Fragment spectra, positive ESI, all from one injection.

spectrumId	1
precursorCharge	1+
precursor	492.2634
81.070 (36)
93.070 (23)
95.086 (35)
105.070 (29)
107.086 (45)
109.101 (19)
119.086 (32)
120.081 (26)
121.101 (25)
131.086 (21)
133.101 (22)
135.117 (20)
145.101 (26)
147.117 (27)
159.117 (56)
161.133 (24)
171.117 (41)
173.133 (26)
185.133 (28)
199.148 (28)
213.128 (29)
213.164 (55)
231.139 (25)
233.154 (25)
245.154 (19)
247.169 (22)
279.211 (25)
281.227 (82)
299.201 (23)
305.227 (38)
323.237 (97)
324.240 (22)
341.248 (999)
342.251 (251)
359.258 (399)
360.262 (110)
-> C23H42NO8S+; most likely C23H38O8S as [M+NH4]+. No structure assigned. RT = 3.4 min

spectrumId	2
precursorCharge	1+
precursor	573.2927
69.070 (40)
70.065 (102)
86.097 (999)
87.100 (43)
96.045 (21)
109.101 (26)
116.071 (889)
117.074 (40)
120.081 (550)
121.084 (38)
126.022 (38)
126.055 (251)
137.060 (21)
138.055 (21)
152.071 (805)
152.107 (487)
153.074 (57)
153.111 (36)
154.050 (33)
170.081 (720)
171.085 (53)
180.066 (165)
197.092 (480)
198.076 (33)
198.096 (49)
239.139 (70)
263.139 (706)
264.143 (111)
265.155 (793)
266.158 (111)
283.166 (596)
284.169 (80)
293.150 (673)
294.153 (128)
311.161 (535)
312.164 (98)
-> Ion formula probably C29H41N4O8+. Another ion of the same compound would help confirm this. (p = 0.72). RT = 3.4 min.
Annotated peaks: 311.161 = C15H23N2O5+; 293.150 = C15H21N2O4+; 283.166 = C14H23N2O4+; 265.155 = C14H21N2O3+; 263.139 = C14H19N2O3+; 239.139 = C12H19N2O3+; 197.092 = C9H13N2O3+; 180.066 = C9H10NO3+; 170.081 = C8H12NO3+; 152.107 = C9H14NO+; 152.071 = C8H10NO2+; 126.055 = C6H8NO2+; 120.081 = C8H10N+; 116.071 = C5H10NO2+; 86.097 = C5H12N+; 70.065 = C4H8N+; 69.070 = C5H9+

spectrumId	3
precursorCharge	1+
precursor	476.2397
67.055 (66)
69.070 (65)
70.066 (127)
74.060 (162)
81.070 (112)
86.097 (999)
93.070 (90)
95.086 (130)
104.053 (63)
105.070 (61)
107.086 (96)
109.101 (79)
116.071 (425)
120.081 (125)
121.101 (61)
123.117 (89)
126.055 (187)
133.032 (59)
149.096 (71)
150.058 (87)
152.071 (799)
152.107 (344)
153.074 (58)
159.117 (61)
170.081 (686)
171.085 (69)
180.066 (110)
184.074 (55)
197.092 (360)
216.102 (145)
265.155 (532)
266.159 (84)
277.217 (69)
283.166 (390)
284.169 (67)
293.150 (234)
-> Fragments with one fitting formula: 170.081 C8H12NO3+, 159.117 C12H15+, 152.107 C9H14NO+, 152.071 C8H10NO2+, 149.096 C10H13O+, 126.055 C6H8NO2+, 123.117 C9H15+, 120.081 C8H10N+, 116.071 C5H10NO2+, 109.101 C8H13+, 107.086 C8H11+, 105.070 C8H9+, 95.086 C7H11+, 93.070 C7H9+, 86.097 C5H12N+, 81.070 C6H9+, 74.060 C3H8NO+, 70.066 C4H8N+, 69.070 C5H9+, 67.055 C5H7+. Candidate ion formulas, none certain: C24H34N3O7+ (100% of fragment height). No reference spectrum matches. RT = 3.4 min

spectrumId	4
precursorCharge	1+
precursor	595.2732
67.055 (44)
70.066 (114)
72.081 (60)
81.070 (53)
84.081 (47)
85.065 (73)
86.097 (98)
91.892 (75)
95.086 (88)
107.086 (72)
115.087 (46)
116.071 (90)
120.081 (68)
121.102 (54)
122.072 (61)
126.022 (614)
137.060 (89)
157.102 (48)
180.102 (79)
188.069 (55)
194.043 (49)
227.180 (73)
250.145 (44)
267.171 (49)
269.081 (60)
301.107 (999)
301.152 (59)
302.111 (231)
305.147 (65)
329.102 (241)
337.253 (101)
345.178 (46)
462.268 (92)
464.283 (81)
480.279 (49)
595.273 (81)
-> C29H40N4NaO8+; most likely C29H40N4O8 as [M+Na]+. No structure assigned. (p = 0.71). RT = 3.4 min.
Annotated peaks: 595.273 = precursor; 337.253 = C24H33O+; 301.152 = C15H22N2NaO3+; 269.081 = C16H13O4+; 267.171 = C14H23N2O3+; 250.145 = C14H20NO3+; 227.180 = C17H23+; 194.043 = C7H9NNaO4+; 188.069 = C9H11NNaO2+; 180.102 = C10H14NO2+; 157.102 = C12H13+; 137.060 = C8H9O2+; 122.072 = C6H8N3+; 120.081 = C8H10N+; 116.071 = C5H10NO2+; 115.087 = C5H11N2O+; 107.086 = C8H11+; 95.086 = C7H11+; 86.097 = C5H12N+; 85.065 = C5H9O+; 84.081 = C5H10N+; 81.070 = C6H9+; 72.081 = C4H10N+; 70.066 = C4H8N+; 67.055 = C5H7+

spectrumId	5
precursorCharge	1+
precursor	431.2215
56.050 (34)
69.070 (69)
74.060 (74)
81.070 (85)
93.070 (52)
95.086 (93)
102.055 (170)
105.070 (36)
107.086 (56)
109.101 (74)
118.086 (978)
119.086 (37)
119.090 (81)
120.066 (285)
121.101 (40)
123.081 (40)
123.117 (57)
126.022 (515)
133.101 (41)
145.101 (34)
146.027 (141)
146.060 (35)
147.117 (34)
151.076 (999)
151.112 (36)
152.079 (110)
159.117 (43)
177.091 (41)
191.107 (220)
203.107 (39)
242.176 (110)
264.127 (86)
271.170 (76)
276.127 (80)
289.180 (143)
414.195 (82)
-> C20H35N2O6S+; most likely C20H31NO6S as [M+NH4]+. No structure assigned. Class: Benzopyrans. (p = 0.89). RT = 3.4 min.
Annotated peaks: 414.195 = C20H32NO6S+; 289.180 = C18H25O3+; 276.127 = C12H22NO4S+; 271.170 = C18H23O2+; 264.127 = C11H22NO4S+; 242.176 = C13H24NO3+; 191.107 = C12H15O2+; 177.091 = C11H13O2+; 159.117 = C12H15+; 151.076 = C9H11O2+; 146.027 = C5H8NO2S+; 133.101 = C10H13+; 126.022 = C2H8NO3S+; 123.117 = C9H15+; 123.081 = C8H11O+; 120.066 = C4H10NO3+; 118.086 = C5H12NO2+; 109.101 = C8H13+; 107.086 = C8H11+; 102.055 = C4H8NO2+; 95.086 = C7H11+; 93.070 = C7H9+; 81.070 = C6H9+; 74.060 = C3H8NO+; 69.070 = C5H9+
Candidates for C20H31NO6S [M+NH4]+, with the chance of each: Cc1c(O)cc2c(c1C)OC(C)(CCCC(C)C(=O)NCCS(=O)(=O)O)CC2 (in silico), p=15%; other, p=85%

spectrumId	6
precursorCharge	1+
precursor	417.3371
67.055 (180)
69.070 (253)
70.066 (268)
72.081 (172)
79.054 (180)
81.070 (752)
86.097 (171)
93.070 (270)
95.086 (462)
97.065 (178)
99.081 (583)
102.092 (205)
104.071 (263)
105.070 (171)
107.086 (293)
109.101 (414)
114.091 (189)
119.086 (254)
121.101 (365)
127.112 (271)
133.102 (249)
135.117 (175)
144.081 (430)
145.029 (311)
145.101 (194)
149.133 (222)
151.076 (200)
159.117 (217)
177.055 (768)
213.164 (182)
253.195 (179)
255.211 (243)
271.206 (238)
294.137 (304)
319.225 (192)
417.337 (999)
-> Fragments with one fitting formula: 159.117 C12H15+, 151.076 C9H11O2+, 149.133 C11H17+, 145.101 C11H13+, 144.081 C10H10N+, 135.117 C10H15+, 133.102 C10H13+, 127.112 C8H15O+, 119.086 C9H11+, 114.091 C6H12NO+, 109.101 C8H13+, 107.086 C8H11+, 105.070 C8H9+, 104.071 C4H10NO2+, 102.092 C5H12NO+, 99.081 C6H11O+, 97.065 C6H9O+, 95.086 C7H11+, 93.070 C7H9+, 86.097 C5H12N+, 81.070 C6H9+, 79.054 C6H7+, 72.081 C4H10N+, 70.066 C4H8N+, 69.070 C5H9+, 67.055 C5H7+. No confident formula. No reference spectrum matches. RT = 3.4 min

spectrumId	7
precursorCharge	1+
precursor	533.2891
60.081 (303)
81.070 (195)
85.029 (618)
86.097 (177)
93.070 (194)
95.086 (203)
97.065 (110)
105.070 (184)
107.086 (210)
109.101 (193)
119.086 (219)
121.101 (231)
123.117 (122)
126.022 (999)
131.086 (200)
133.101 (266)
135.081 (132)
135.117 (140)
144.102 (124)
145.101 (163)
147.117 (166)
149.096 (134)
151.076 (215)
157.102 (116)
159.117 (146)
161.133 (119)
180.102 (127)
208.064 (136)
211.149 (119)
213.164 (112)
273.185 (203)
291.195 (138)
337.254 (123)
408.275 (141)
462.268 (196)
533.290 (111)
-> Ion formula probably C25H45N2O8S+. Another ion of the same compound would help confirm this. (p = 0.59). RT = 3.4 min.
Annotated peaks: 533.290 = precursor; 408.275 = C23H38NO5+; 291.195 = C18H27O3+; 273.185 = C18H25O2+; 213.164 = C16H21+; 211.149 = C16H19+; 208.064 = C7H14NO4S+; 180.102 = C10H14NO2+; 161.133 = C12H17+; 159.117 = C12H15+; 157.102 = C12H13+; 151.076 = C9H11O2+; 149.096 = C10H13O+; 147.117 = C11H15+; 145.101 = C11H13+; 144.102 = C7H14NO2+; 135.117 = C10H15+; 135.081 = C9H11O+; 133.101 = C10H13+; 131.086 = C10H11+; 126.022 = C2H8NO3S+; 123.117 = C9H15+; 119.086 = C9H11+; 109.101 = C8H13+; 107.086 = C8H11+; 105.070 = C8H9+; 97.065 = C6H9O+; 95.086 = C7H11+; 93.070 = C7H9+; 86.097 = C5H12N+; 85.029 = C4H5O2+; 81.070 = C6H9+; 60.081 = C3H10N+

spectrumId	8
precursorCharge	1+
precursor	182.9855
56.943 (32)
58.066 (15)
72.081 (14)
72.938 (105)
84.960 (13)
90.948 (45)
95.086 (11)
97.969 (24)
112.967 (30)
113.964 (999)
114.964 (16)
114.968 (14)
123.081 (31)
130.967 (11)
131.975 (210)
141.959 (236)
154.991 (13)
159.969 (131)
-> Reads as inorganic or metal-containing ion. (p = 0.80). RT = 3.4 min

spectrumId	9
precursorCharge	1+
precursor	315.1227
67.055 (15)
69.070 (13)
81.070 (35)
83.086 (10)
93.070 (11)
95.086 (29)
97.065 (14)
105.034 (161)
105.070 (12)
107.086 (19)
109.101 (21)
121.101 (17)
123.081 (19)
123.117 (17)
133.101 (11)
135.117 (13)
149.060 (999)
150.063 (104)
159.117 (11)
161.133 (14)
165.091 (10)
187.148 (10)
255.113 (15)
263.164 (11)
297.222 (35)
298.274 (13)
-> Likely Diethylene glycol dibenzoate, O=C(OCCOCCOC(=O)c1ccccc1)c1ccccc1 (C18H18O5, [M+H]+). (p = 0.83). RT = 3.4 min.
Annotated peaks: 149.060 = C9H9O2+ (piece *CCOC(=O)c1ccccc1); 105.034 = C7H5O+ benzoyl
Candidates for C18H18O5 [M+H]+, with the chance of each: Diethylene glycol dibenzoate, O=C(OCCOCCOC(=O)c1ccccc1)c1ccccc1, p=83%; other, p=17%

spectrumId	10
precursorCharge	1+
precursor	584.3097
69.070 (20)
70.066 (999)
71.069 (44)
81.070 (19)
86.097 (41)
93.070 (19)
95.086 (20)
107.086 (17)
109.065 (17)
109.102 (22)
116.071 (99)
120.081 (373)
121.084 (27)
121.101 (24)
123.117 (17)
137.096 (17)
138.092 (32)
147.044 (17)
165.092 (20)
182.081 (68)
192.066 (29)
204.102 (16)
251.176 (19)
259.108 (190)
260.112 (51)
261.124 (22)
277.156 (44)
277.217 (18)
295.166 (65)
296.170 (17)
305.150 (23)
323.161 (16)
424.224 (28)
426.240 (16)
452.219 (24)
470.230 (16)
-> Fragments with one fitting formula: 120.081 C8H10N+, 116.071 C5H10NO2+, 70.066 C4H8N+. No confident formula. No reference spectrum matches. RT = 3.5 min

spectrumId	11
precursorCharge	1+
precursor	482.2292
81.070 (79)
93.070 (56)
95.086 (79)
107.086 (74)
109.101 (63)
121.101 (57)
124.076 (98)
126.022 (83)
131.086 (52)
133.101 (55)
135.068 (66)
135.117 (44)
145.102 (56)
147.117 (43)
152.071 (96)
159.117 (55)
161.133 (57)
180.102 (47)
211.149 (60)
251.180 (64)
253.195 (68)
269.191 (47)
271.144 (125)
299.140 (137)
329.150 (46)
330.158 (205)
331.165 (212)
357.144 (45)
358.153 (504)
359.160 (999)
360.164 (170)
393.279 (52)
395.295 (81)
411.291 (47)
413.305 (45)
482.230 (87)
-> C26H32N3O6+; most likely C26H31N3O6 as [M+H]+. No structure assigned. Class: Tetrapyrroles and derivatives. This scan alone may not settle the call. (p = 0.73). RT = 3.5 min.
Annotated peaks: 482.230 = precursor; 359.160 = C19H23N2O5+; 358.153 = C19H22N2O5+•; 357.144 = C19H21N2O5+; 331.165 = C18H23N2O4+; 330.158 = C18H22N2O4+•; 329.150 = C18H21N2O4+; 299.140 = C17H19N2O3+; 271.144 = C16H19N2O2+; 269.191 = C19H25O+; 253.195 = C19H25+; 251.180 = C19H23+; 211.149 = C16H19+; 180.102 = C10H14NO2+; 161.133 = C12H17+; 159.117 = C12H15+; 152.071 = C8H10NO2+; 147.117 = C11H15+; 145.102 = C11H13+; 135.117 = C10H15+; 133.101 = C10H13+; 131.086 = C10H11+; 124.076 = C7H10NO+; 109.101 = C8H13+; 107.086 = C8H11+; 95.086 = C7H11+; 93.070 = C7H9+; 81.070 = C6H9+

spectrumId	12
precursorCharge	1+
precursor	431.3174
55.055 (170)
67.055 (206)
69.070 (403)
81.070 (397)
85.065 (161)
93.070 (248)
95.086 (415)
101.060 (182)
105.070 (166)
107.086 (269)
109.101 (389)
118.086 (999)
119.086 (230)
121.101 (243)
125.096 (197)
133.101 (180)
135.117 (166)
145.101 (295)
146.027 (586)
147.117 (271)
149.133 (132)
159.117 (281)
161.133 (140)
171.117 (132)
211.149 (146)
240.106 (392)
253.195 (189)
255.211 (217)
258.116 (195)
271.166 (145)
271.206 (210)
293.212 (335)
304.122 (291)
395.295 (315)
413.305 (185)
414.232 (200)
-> The ion is C27H43O4+. This scan alone may not settle the call. (p = 0.96). RT = 3.5 min.
Annotated peaks: 413.305 = C27H41O3+; 395.295 = C27H39O2+; 293.212 = C18H29O3+; 271.206 = C19H27O+; 255.211 = C19H27+; 253.195 = C19H25+; 211.149 = C16H19+; 171.117 = C13H15+; 161.133 = C12H17+; 159.117 = C12H15+; 149.133 = C11H17+; 147.117 = C11H15+; 145.101 = C11H13+; 135.117 = C10H15+; 133.101 = C10H13+; 125.096 = C8H13O+; 119.086 = C9H11+; 109.101 = C8H13+; 107.086 = C8H11+; 105.070 = C8H9+; 101.060 = C5H9O2+; 95.086 = C7H11+; 93.070 = C7H9+; 85.065 = C5H9O+; 81.070 = C6H9+; 69.070 = C5H9+; 67.055 = C5H7+; 55.055 = C4H7+

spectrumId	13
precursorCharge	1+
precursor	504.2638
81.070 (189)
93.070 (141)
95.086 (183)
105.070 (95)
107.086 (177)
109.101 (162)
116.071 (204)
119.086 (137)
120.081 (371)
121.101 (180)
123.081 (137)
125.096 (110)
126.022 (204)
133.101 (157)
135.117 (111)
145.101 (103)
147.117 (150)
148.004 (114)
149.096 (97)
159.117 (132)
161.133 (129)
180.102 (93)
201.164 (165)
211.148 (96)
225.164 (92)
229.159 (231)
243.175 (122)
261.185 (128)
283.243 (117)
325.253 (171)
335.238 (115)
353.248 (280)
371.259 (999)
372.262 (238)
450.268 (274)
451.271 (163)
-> Ion formula probably C24H42NO8S+. Class: Steroids and steroid derivatives. (p = 0.89). RT = 3.5 min.
Annotated peaks: 325.253 = C23H33O+; 283.243 = C21H31+; 261.185 = C17H25O2+; 243.175 = C17H23O+; 229.159 = C16H21O+; 225.164 = C17H21+; 211.148 = C16H19+; 201.164 = C15H21+; 180.102 = C10H14NO2+; 161.133 = C12H17+; 159.117 = C12H15+; 149.096 = C10H13O+; 147.117 = C11H15+; 145.101 = C11H13+; 135.117 = C10H15+; 133.101 = C10H13+; 125.096 = C8H13O+; 123.081 = C8H11O+; 119.086 = C9H11+; 109.101 = C8H13+; 107.086 = C8H11+; 105.070 = C8H9+; 95.086 = C7H11+; 93.070 = C7H9+; 81.070 = C6H9+

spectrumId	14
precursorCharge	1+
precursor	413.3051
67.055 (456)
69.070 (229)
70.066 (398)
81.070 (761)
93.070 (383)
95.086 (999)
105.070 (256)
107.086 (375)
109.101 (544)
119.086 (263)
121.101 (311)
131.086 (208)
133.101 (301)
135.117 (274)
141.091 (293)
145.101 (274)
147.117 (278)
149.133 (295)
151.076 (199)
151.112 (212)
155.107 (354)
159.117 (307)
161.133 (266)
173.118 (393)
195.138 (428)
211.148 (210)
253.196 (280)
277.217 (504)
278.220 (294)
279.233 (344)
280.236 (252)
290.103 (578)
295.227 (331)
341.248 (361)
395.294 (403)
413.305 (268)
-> Losses from the precursor: H2O to 395.294. Fragments with one fitting formula: 173.118 C9H17O3+, 161.133 C12H17+, 159.117 C12H15+, 155.107 C9H15O2+, 151.112 C10H15O+, 151.076 C9H11O2+, 149.133 C11H17+, 147.117 C11H15+, 145.101 C11H13+, 141.091 C8H13O2+, 135.117 C10H15+, 133.101 C10H13+, 131.086 C10H11+, 119.086 C9H11+, 109.101 C8H13+, 107.086 C8H11+, 105.070 C8H9+, 95.086 C7H11+, 93.070 C7H9+, 81.070 C6H9+, 70.066 C4H8N+, 69.070 C5H9+, 67.055 C5H7+. No confident formula. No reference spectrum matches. RT = 3.5 min

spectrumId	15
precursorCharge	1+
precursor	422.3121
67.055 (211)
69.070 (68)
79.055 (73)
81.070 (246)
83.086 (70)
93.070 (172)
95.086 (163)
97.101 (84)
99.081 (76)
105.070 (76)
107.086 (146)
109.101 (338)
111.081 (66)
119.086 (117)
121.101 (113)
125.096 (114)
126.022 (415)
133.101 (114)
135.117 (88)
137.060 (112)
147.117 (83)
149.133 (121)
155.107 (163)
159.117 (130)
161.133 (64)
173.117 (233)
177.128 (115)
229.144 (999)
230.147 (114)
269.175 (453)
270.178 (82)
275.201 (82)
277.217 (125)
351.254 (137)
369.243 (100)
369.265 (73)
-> Probably MG 18:1;O3, C21H40O7, as [M+NH4]+. (p = 0.71). RT = 3.5 min.
Annotated peaks: 369.265 = C21H37O5+; 351.254 = C21H35O4+; 277.217 = C18H29O2+; 275.201 = C18H27O2+; 229.144 = C12H21O4+; 177.128 = C12H17O+; 173.117 = C9H17O3+; 161.133 = C12H17+; 159.117 = C12H15+; 155.107 = C9H15O2+; 149.133 = C11H17+; 147.117 = C11H15+; 137.060 = C8H9O2+; 135.117 = C10H15+; 133.101 = C10H13+; 125.096 = C8H13O+; 119.086 = C9H11+; 111.081 = C7H11O+; 109.101 = C8H13+; 107.086 = C8H11+; 105.070 = C8H9+; 99.081 = C6H11O+; 97.101 = C7H13+; 95.086 = C7H11+; 93.070 = C7H9+; 83.086 = C6H11+; 81.070 = C6H9+; 79.055 = C6H7+; 69.070 = C5H9+; 67.055 = C5H7+

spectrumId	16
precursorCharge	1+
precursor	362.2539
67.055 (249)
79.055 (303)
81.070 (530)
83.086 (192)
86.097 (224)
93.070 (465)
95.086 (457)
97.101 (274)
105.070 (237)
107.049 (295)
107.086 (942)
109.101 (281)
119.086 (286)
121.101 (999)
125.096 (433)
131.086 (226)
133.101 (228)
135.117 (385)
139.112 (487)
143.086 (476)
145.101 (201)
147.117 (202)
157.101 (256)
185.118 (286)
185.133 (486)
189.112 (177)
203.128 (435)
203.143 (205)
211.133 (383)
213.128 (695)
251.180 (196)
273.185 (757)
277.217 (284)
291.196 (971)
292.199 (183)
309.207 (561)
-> Ion formula probably C18H36NO6+. (p = 0.86). RT = 3.5 min.
Annotated peaks: 309.207 = C18H29O4+; 291.196 = C18H27O3+; 273.185 = C18H25O2+; 203.128 = C10H19O4+; 189.112 = C9H17O4+; 185.133 = C14H17+; 185.118 = C10H17O3+; 157.101 = C12H13+; 147.117 = C11H15+; 145.101 = C11H13+; 143.086 = C11H11+; 139.112 = C9H15O+; 135.117 = C10H15+; 133.101 = C10H13+; 131.086 = C10H11+; 125.096 = C8H13O+; 119.086 = C9H11+; 109.101 = C8H13+; 107.086 = C8H11+; 107.049 = C7H7O+; 105.070 = C8H9+; 97.101 = C7H13+; 95.086 = C7H11+; 93.070 = C7H9+; 83.086 = C6H11+; 81.070 = C6H9+; 79.055 = C6H7+; 67.055 = C5H7+

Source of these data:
Species: Mus musculus
MS platform: Q Exactive
This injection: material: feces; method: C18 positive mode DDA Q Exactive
Study: Maternal Infant Mouse Antibiotics
